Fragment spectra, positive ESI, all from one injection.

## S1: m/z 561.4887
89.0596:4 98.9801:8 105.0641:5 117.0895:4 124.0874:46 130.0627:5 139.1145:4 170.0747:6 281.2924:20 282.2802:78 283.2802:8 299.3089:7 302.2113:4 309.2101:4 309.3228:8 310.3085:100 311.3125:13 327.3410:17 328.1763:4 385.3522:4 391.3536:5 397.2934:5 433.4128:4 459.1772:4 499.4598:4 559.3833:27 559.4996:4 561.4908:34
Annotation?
Tentative composition C36H65O4+. This scan alone may not settle the call. tR 9.1 min.

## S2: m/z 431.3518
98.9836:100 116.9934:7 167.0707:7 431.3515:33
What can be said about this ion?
Tentative composition C28H47O3+. This scan alone may not settle the call. Some main peaks are unassigned, so the spectrum may be mixed. tR 9.2 min.

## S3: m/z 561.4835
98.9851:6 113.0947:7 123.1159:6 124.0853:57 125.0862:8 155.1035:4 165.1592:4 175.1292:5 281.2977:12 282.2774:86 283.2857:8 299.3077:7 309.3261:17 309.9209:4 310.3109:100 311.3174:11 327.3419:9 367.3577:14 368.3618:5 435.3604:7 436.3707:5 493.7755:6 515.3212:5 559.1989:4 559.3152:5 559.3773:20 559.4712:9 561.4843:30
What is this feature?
Tentative composition C36H65O4+. This scan alone may not settle the call. Some main peaks are unassigned, so the spectrum may be mixed. tR 9.2 min.

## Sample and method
Organism: Homo sapiens
MS platform: maXis impact HD
Study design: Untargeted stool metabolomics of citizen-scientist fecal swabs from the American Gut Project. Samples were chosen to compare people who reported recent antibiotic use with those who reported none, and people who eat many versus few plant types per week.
Extract: 90% ethanol-water
Method: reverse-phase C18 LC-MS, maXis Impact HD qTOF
Material: stool (fecal swab)
Title: American Gut Phase 1 - Metabolomics
